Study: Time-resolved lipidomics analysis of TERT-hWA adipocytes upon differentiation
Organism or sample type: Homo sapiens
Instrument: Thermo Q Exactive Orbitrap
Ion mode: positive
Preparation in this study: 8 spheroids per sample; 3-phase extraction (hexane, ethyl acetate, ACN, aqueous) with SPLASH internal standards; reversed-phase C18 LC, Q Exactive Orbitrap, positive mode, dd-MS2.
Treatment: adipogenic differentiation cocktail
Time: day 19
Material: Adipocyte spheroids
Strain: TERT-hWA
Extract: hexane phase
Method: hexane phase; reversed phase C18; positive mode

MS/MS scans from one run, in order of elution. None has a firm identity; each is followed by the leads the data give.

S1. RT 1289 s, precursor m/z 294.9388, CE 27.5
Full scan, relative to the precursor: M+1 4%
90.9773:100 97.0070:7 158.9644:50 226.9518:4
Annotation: Likely inorganic or metal-containing ion. (p = 0.80)

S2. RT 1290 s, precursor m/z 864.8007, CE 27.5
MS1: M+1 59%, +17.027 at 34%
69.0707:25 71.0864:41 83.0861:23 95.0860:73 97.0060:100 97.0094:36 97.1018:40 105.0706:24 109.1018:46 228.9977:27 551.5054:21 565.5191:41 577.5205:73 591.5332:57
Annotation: Composition C54H106NO6+; not identified further.

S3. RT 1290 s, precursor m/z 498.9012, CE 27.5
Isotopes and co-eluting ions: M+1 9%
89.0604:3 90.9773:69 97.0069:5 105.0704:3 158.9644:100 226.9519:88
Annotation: Probably not a sample metabolite as such: salt cluster ion, C7H3O10F6Na6+. (p = 0.96)
